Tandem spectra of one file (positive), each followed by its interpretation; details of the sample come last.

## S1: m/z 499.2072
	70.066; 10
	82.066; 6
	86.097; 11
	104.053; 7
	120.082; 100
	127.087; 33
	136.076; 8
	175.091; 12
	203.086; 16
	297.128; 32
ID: Ion C22H35N4O5S2+, likely [M+H]+ of C22H34N4O5S2; structure open. tR 4.4 min.
Candidates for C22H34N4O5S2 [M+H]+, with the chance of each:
CSCCC(NC(=O)C(Cc1ccccc1)NC(=O)C(NC(=O)C(N)CS)C(C)C)C(=O)O: 0.10
CSCCC(NC(=O)C(Cc1ccccc1)NC(=O)C(CCSC)NC(=O)C(C)N)C(=O)O (in silico): 0.03
not listed: 0.87
Peaks:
70.066: C4H8N+
82.066: C5H8N+
86.097: C5H12N+
104.053: C4H10NS+
120.082: C8H10N+
127.087: C6H11N2O+
136.076: C8H10NO+
175.091: C7H15N2OS+
297.128: C14H21N2O3S+

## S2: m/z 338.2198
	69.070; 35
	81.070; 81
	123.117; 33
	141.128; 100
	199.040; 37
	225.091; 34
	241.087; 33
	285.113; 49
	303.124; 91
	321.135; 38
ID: Ion C15H32NO7+, likely [M+NH4]+ of C15H28O7; structure open. A better scan would help confirm this. tR 4.8 min.
Peaks:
69.070: C5H9+
81.070: C6H9+
123.117: C9H15+
141.128: C9H17O+

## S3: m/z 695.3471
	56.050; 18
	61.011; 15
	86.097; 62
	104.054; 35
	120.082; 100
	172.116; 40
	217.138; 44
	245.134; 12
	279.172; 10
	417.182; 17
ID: Best ion formula, uncertain: C32H51N6O9S+. tR 4.8 min.
Peaks:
56.050: C3H6N+
61.011: C2H5S+
86.097: C5H12N+
104.054: C4H10NS+
120.082: C8H10N+
172.116: C9H18NS+
217.138: C10H21N2OS+
279.172: C15H23N2O3+

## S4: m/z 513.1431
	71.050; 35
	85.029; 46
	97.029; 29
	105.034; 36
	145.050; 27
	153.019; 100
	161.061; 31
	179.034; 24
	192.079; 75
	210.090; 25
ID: Ion C26H25O11+, likely [M+H]+ of C26H24O11; structure open. tR 5.4 min.
Candidates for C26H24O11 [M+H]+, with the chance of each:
COc1cc(C2Oc3cccc(C4Oc5cc(O)cc(O)c5C(=O)C4O)c3OC2CO)cc(OC)c1O: 0.07
COc1cc(C2Oc3c(OC)cc4c(=O)c5c(OC)cc(O)cc5oc4c3OC2CO)cc(OC)c1O: 0.04
COc1cc(C2Oc3c(cccc3C3Oc4cc(O)cc(O)c4C(=O)C3O)OC2CO)cc(OC)c1O: 0.04
not listed: 0.85
Peaks:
71.050: C4H7O+
85.029: C4H5O2+
97.029: C5H5O2+
105.034: C7H5O+
145.050: C6H9O4+
153.019: C7H5O4+
161.061: C10H9O2+
179.034: C9H7O4+
192.079: C11H12O3+•
210.090: C11H14O4+•

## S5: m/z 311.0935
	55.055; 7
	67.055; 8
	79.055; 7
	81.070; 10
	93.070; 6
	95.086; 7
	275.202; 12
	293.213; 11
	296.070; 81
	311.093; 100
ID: Best ion formula, uncertain: C18H15O5+. tR 5.5 min.
Peaks:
55.055: C4H7+
67.055: C5H7+
79.055: C6H7+
81.070: C6H9+
93.070: C7H9+
296.070: C17H12O5+•
311.093: C18H15O5+ (precursor)

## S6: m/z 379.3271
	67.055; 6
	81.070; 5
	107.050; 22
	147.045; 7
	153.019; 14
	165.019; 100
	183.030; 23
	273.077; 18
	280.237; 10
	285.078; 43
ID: Best ion formula, uncertain: C20H44NO5+. The selected precursor is its M+1 isotope peak. tR 5.9 min.

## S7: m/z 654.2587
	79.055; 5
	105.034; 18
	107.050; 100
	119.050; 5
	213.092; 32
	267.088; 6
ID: Tentative formulas, best first: C34H40NO12+ (89% of fragment height). tR 6.0 min.

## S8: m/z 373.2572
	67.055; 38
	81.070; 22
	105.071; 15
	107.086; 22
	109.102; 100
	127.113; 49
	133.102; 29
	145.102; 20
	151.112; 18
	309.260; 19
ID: Fragments with one fitting formula: 145.102 C11H13+, 133.102 C10H13+, 109.102 C8H13+, 107.086 C8H11+, 105.071 C8H9+, 81.070 C6H9+, 67.055 C5H7+. Tentative formulas, best first: C27H33O+ (87% of fragment height). tR 6.6 min.

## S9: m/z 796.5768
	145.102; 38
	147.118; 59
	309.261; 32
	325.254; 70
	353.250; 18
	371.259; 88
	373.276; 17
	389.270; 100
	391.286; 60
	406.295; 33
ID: Ion C48H78NO8+, likely [M+NH4]+ of C48H74O8; structure open. tR 6.6 min.
Candidates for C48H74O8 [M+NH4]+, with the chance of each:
CC(CCC(=O)O)C1CCC2C3CCC4CC(OC(=O)CCC(C)C5CCC6C7C(O)CC8CC(O)CCC8(C)C7CC(=O)C56C)CCC4(C)C3CC(=O)C12C (in silico): 0.14
CC(CCC(=O)OC1CCC2(C)C(C1)CC(O)C1C2CC(=O)C2(C)C(C(C)CCC(=O)O)CCC12)C1CCC2C3CCC4CC(O)CCC4(C)C3CC(=O)C12C (in silico): 0.03
not listed: 0.83
Peaks:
145.102: C11H13+
147.118: C11H15+
309.261: C23H33+
325.254: C23H33O+
353.250: C24H33O2+
371.259: C24H35O3+
373.276: C24H37O3+
389.270: C24H37O4+
391.286: C24H39O4+

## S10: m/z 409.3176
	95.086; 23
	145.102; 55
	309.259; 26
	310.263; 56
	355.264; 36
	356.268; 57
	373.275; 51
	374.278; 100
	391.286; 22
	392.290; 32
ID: Ion formula C24H42NO4+; adduct and structure open. Likely class: Steroids and steroid derivatives. The selected precursor is its M+1 isotope peak. tR 6.6 min.

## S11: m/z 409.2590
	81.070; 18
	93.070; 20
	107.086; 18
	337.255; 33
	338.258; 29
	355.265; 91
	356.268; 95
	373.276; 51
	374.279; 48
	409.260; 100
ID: Ion formula C21H38NaO6+; adduct and structure open. Another ion of the same compound would help confirm this. tR 7.0 min.

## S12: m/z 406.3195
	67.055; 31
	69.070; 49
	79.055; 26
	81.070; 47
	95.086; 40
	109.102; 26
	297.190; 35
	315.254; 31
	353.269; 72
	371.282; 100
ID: Best ion formula, uncertain: C21H44NO6+. tR 7.3 min.
Peaks:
67.055: C5H7+
69.070: C5H9+
79.055: C6H7+
81.070: C6H9+
95.086: C7H11+
109.102: C8H13+
315.254: C18H35O4+ (C3H9NO2 lost)
353.269: C21H37O4+ (2 H2O + NH3 lost)
371.282: C21H39O5+ (H2O + NH3 lost)

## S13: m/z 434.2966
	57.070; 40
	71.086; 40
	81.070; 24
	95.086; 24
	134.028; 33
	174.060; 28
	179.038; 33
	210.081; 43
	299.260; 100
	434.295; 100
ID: Ion C22H44NO5S+, likely [M+H]+ of C22H43NO5S; structure open. Likely class: Carboxylic acids and derivatives. tR 7.6 min.
Peaks:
57.070: C4H9+
71.086: C5H11+
81.070: C6H9+
95.086: C7H11+
134.028: C4H8NO2S+
174.060: C7H12NO2S+
179.038: C6H11O4S+
210.081: C7H16NO4S+
299.260: C18H35O3+
434.295: C22H44NO5S+ (precursor)

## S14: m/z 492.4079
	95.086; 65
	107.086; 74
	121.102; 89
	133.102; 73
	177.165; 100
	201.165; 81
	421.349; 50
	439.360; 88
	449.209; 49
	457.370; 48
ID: Best ion formula, uncertain: C30H54NO4+. tR 7.7 min.
Peaks:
95.086: C7H11+
107.086: C8H11+
121.102: C9H13+
133.102: C10H13+
177.165: C13H21+
201.165: C15H21+
421.349: C30H45O+ (H9NO3 lost)
439.360: C30H47O2+ (2 H2O + NH3 lost)
457.370: C30H49O3+ (H2O + NH3 lost)

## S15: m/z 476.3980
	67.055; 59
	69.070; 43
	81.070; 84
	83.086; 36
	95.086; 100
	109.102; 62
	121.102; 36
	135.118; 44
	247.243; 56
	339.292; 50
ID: Tentative formulas, best first: C26H54NO6+ (94% of fragment height). Top candidate: [M+NH4]+ of C26H50O6. Under C26H54NO6+: peaks explained: 247.243 C18H31+, 135.118 C10H15+, 121.102 C9H13+, 109.102 C8H13+, 95.086 C7H11+, 83.086 C6H11+, 81.070 C6H9+, 69.070 C5H9+, 67.055 C5H7+. tR 7.9 min.

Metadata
Organism or sample type: Mus musculus
Acquired on: Q Exactive
Data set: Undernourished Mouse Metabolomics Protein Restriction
